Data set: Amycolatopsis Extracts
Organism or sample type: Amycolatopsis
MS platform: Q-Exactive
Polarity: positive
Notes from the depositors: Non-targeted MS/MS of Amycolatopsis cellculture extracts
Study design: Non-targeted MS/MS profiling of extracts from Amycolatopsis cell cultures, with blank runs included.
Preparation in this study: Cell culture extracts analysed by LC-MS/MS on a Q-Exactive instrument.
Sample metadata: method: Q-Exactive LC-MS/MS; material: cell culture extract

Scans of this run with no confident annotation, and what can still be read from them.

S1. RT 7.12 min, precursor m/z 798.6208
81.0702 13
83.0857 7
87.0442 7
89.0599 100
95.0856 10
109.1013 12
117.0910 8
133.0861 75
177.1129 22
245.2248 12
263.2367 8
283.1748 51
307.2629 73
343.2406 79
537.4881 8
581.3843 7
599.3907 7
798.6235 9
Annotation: Small ions: 109.1013 C8H13+, 95.0856 C7H11+, 89.0599 C4H9O2+, 87.0442 C4H7O2+, 83.0857 C6H11+, 81.0702 C6H9+.

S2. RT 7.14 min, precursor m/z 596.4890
85.1014 1
99.0442 83 C5H7O2+
137.0962 2
155.1068 11 C9H15O2+
183.1018 100 C10H15O3+
201.1125 5 C10H17O4+
369.3370 2
435.3835 2
447.3477 3
448.3510 1
453.3943 74 C28H53O4+
Annotation: C35H66NO6+; most likely C35H62O6 as [M+NH4]+. No structure assigned. (p = 0.72)

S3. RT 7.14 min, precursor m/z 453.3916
83.0859 2
91.1031 2
99.0442 100 C5H7O2+
109.1013 5 C8H13+
155.1066 12 C9H15O2+
173.0332 2
183.1019 78 C10H15O3+
423.3262 2
447.3482 3
Annotation: Tentative composition C28H53O4+. (p = 0.70)

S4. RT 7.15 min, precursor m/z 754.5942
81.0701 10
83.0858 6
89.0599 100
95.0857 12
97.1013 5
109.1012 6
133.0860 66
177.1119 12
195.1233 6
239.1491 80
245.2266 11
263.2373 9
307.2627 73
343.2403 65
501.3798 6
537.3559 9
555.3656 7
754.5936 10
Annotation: Small ions: 109.1012 C8H13+, 95.0857 C7H11+, 89.0599 C4H9O2+, 83.0858 C6H11+, 81.0701 C6H9+.

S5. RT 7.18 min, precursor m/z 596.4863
99.0442 85 C5H7O2+
145.1013 13 C11H13+
149.0964 23 C10H13O+
163.1120 20 C11H15O+
165.0912 40 C10H13O2+
183.1018 100 C10H15O3+
189.0916 30 C12H13O2+
191.1066 47 C12H15O2+
207.1021 15 C12H15O3+
235.0971 29 C13H15O4+
247.1691 26 C16H23O2+
253.1081 15 C13H17O5+
263.1646 24 C16H23O3+
265.1799 19 C16H25O3+
269.2480 17 C17H33O2+
291.1576 19
309.1692 41 C17H25O5+
453.3945 76 C28H53O4+
Annotation: C35H66NO6+; most likely C35H62O6 as [M+NH4]+. No structure assigned. A better scan would help confirm this. (p = 0.86)

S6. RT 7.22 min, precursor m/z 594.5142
107.0856 11 C8H11+
149.0962 44 C10H13O+
163.1117 9 C11H15O+
191.1069 27 C12H15O2+
201.1639 23 C15H21+
219.1020 10 C13H15O3+
229.1590 66 C16H21O+
247.1695 51 C16H23O2+
257.1537 35 C17H21O2+
275.1642 100 C17H23O3+
293.1746 51 C17H25O4+
299.0614 10
310.3096 12 C20H40NO+
311.1846 23 C17H27O5+
311.3154 10
517.4615 56 C34H61O3+
563.4682 16 C35H63O5+
594.5109 50 C36H68NO5+ (precursor)
Annotation: C36H68NO5+; most likely C36H64O5 as [M+NH4]+. No structure assigned. (p = 0.82)

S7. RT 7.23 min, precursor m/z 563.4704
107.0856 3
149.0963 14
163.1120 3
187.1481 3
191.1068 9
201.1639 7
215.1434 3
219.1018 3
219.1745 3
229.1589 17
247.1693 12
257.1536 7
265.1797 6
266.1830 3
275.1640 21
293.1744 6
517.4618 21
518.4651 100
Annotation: C35H63O5+; most likely C35H62O5 as [M+H]+. No structure assigned.

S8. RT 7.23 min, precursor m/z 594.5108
83.0858 11 C6H11+
149.0963 41 C10H13O+
165.0911 10 C10H13O2+
191.1068 18 C12H15O2+
207.1021 11 C12H15O3+
229.1589 47 C16H21O+
247.1688 51 C16H23O2+
257.1539 19 C17H21O2+
275.1640 100 C17H23O3+
293.1753 36 C17H25O4+
299.0606 51
310.3096 18 C20H40NO+
311.1844 30 C17H27O5+
311.3142 33
517.4616 72 C34H61O3+
549.5076 9
563.4678 17 C35H63O5+
594.5032 42 C36H68NO5+ (precursor)
Annotation: C36H68NO5+; most likely C36H64O5 as [M+NH4]+. No structure assigned. (p = 0.79)

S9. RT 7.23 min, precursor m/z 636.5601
149.0959 15 C10H13O+
187.1481 16 C14H19+
191.1068 22 C12H15O2+
209.1171 27 C12H17O3+
247.1693 30 C16H23O2+
265.1796 17 C16H25O3+
275.1643 36 C17H23O3+
281.2483 15 C18H33O2+
283.2629 100 C18H35O2+
293.1739 19 C17H25O4+
303.2316 14 C20H31O2+
309.2786 74 C20H37O2+
331.2264 43 C21H31O3+
349.2381 41 C21H33O4+
518.4623 26
545.4536 19
601.5186 46 C39H69O4+
619.5280 22 C39H71O5+
Annotation: C39H74NO5+; most likely C39H70O5 as [M+NH4]+. No structure assigned. (p = 0.84)

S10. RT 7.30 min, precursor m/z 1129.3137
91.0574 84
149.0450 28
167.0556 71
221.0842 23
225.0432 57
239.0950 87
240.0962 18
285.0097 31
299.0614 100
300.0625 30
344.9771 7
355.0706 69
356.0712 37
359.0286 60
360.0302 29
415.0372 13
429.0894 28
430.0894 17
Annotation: Reads as siloxane background ion. (p = 0.95)

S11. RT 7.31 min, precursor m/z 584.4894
97.0286 18 C5H5O2+
99.0806 29 C6H11O+
107.0856 11 C8H11+
111.0442 15 C6H7O2+
115.0391 12 C5H7O3+
149.0964 14 C10H13O+
153.0914 11 C9H13O2+
157.0497 46 C7H9O4+
165.0913 76 C10H13O2+
166.0946 59
167.1085 15
195.1018 33 C11H15O3+
199.0965 44 C10H15O4+
211.0967 20 C11H15O4+
212.0998 18
213.1129 100 C11H17O4+
409.3322 14 C25H45O4+
465.3942 18 C29H53O4+
Annotation: C34H66NO6+; most likely C34H62O6 as [M+NH4]+. No structure assigned. (p = 0.80)

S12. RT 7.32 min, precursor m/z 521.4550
83.0494 18 C5H7O+
85.1015 4
95.0856 4 C7H11+
107.0856 9 C8H11+
121.1013 16 C9H13+
123.0801 3
133.1013 7 C10H13+
135.0806 8 C9H11O+
139.1121 10 C9H15O+
149.0963 47 C10H13O+
153.0912 6 C9H13O2+
167.1064 13 C10H15O2+
177.0911 19 C11H13O2+
195.1017 100 C11H15O3+
205.1588 5 C14H21O+
213.1129 5 C11H17O4+
251.1643 9 C15H23O3+
503.4456 13 C33H59O3+
Annotation: Tentative composition C33H61O4+. (p = 0.65)

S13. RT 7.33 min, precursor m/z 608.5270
89.0598 30
117.0912 16 C6H13O2+
159.0802 16 C11H11O+
165.0912 16 C10H13O2+
177.0914 66 C11H13O2+
181.0496 22 C9H9O4+
191.1071 24 C12H15O2+
195.1021 45 C11H15O3+
209.1170 50 C12H17O3+
219.1021 25 C13H15O3+
237.1124 100 C13H17O4+
247.1692 18 C16H23O2+
265.1805 22 C16H25O3+
275.1648 17 C17H23O3+
293.1747 23 C17H25O4+
517.4629 54 C34H61O3+
545.4570 53 C35H61O4+
563.4622 19
Annotation: Tentative composition C37H70NO5+. A better scan would help confirm this. (p = 0.68)

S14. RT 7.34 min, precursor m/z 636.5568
121.1013 23 C9H13+
133.1012 16 C10H13+
135.1169 28 C10H15+
149.0963 61 C10H13O+
163.1120 36 C11H15O+
181.1225 21 C11H17O2+
191.1069 30 C12H15O2+
219.1748 18 C15H23O+
247.1695 21 C16H23O2+
283.2628 17 C18H35O2+
309.2778 14 C20H37O2+
433.4041 24 C29H53O2+
461.3991 16 C30H53O3+
489.4682 18 C33H61O2+
517.4619 100 C34H61O3+
519.4768 27 C34H63O3+
573.5248 48 C38H69O3+
601.5195 37 C39H69O4+
Annotation: C39H74NO5+; most likely C39H70O5 as [M+NH4]+. No structure assigned. (p = 0.82)

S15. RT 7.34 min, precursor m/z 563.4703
153.0552 16 C8H9O3+
159.0806 24 C11H11O+
163.1119 23 C11H15O+
181.0496 96 C9H9O4+
191.1069 22 C12H15O2+
199.0601 35 C9H11O5+
201.0911 35 C13H13O2+
209.1174 100 C12H17O3+
219.1741 24 C15H23O+
237.1124 76 C13H17O4+
247.1696 23 C16H23O2+
265.1795 34 C16H25O3+
293.1747 20 C17H25O4+
433.3314 44 C27H45O4+
507.4087 16
517.4606 47 C34H61O3+
528.4493 31
545.4572 53 C35H61O4+
Annotation: C35H63O5+; most likely C35H62O5 as [M+H]+. No structure assigned. A better scan would help confirm this. (p = 0.76)

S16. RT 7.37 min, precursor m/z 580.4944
85.1014 13 C6H13+
139.0391 16 C7H7O3+
149.0963 22 C10H13O+
159.0807 26 C11H11O+
173.0963 14 C12H13O+
177.0912 100 C11H13O2+
181.0497 28 C9H9O4+
191.1068 31 C12H15O2+
195.1017 69 C11H15O3+
201.0912 13 C13H13O2+
209.1175 14 C12H17O3+
219.1019 37 C13H15O3+
237.1124 87 C13H17O4+
247.1694 15 C16H23O2+
275.1642 13 C17H23O3+
461.4001 10 C30H53O3+
490.4021 22 C31H54O4+•
517.4620 86 C34H61O3+
Annotation: Tentative composition C35H66NO5+. (p = 0.65)

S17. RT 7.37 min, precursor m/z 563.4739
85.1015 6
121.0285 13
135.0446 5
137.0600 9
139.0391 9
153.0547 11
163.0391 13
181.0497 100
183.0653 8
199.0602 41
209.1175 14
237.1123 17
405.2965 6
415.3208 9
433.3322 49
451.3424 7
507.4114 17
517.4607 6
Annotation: Losses from the precursor: C4H8 to 507.4114. Small ions: 85.1015 C6H13+.

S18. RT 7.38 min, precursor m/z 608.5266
123.0441 4 C7H7O2+
165.0551 4 C9H9O3+
165.0916 5 C10H13O2+
177.0913 15 C11H13O2+
178.0950 6
195.1013 8 C11H15O3+
196.1048 4
219.1017 4 C13H15O3+
237.1122 9 C13H17O4+
238.1163 6
255.2321 15 C16H31O2+
282.2791 6 C18H36NO+
283.2629 100 C18H35O2+
310.3102 7 C20H40NO+
311.2938 20 C20H39O2+
490.3984 4
519.4675 6
569.3812 10
Annotation: Tentative composition C37H70NO5+. (p = 0.84)

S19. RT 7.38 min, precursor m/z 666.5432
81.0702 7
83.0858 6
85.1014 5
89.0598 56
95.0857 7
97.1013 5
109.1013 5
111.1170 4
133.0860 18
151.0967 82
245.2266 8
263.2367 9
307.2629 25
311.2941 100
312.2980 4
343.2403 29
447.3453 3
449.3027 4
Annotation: Small ions: 109.1013 C8H13+, 95.0857 C7H11+, 89.0598 C4H9O2+, 83.0858 C6H11+, 81.0702 C6H9+.

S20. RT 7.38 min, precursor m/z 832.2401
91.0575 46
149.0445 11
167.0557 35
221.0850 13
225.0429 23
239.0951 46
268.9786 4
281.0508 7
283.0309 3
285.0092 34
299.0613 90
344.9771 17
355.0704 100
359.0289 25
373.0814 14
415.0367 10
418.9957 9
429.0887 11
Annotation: Reads as siloxane background ion. (p = 0.95)

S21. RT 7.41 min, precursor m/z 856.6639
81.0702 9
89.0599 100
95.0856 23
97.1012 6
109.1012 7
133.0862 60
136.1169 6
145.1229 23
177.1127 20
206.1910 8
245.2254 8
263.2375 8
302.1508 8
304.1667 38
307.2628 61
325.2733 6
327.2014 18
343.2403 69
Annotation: Small ions: 145.1229 C8H17O2+, 133.0862 C6H13O3+, 109.1012 C8H13+, 97.1012 C7H13+, 95.0856 C7H11+, 89.0599 C4H9O2+, 81.0702 C6H9+.

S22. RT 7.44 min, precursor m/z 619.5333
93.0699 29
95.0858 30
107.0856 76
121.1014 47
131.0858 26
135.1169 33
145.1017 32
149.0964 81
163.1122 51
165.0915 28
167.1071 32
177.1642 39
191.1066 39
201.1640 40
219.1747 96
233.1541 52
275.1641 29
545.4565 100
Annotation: Candidate ion formulas, none certain: C39H71O5+, score 0.29. Small ions: 163.1122 C11H15O+, 149.0964 C10H13O+, 145.1017 C11H13+, 135.1169 C10H15+, 131.0858 C10H11+, 121.1014 C9H13+, 107.0856 C8H11+, 95.0858 C7H11+, 93.0699 C7H9+.

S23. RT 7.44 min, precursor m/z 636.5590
89.0598 20
149.0962 20 C10H13O+
163.1122 12 C11H15O+
177.0910 10 C11H13O2+
191.1068 25 C12H15O2+
209.1174 10 C12H17O3+
219.1746 20 C15H23O+
233.1539 39 C15H21O2+
247.1688 12 C16H23O2+
265.1800 14 C16H25O3+
275.1635 14 C17H23O3+
283.1743 12
283.2626 34 C18H35O2+
293.1740 17 C17H25O4+
309.2784 22 C20H37O2+
461.4000 11 C30H53O3+
545.4565 100
601.5199 15 C39H69O4+
Annotation: C39H74NO5+; most likely C39H70O5 as [M+NH4]+. No structure assigned. (p = 0.80)

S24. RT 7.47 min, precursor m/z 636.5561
89.0598 18
133.0860 10
149.0963 12 C10H13O+
163.1119 8 C11H15O+
177.0913 9 C11H13O2+
191.1066 17 C12H15O2+
209.1173 11 C12H17O3+
233.1537 34 C15H21O2+
247.1692 11 C16H23O2+
265.1799 14 C16H25O3+
275.1639 13 C17H23O3+
283.1754 11
283.2630 22 C18H35O2+
293.1743 18 C17H25O4+
309.2780 14 C20H37O2+
517.4607 7 C34H61O3+
545.4565 100
601.5193 12 C39H69O4+
Annotation: C39H74NO5+; most likely C39H70O5 as [M+NH4]+. No structure assigned. (p = 0.80)

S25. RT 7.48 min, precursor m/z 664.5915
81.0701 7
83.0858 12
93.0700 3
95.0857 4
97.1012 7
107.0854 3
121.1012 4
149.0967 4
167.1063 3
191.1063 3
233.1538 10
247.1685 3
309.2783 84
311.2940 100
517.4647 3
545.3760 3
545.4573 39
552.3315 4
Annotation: Candidate ion formulas, none certain: C41H78NO5+, score 0.15. Small ions: 97.1012 C7H13+, 83.0858 C6H11+, 81.0701 C6H9+.
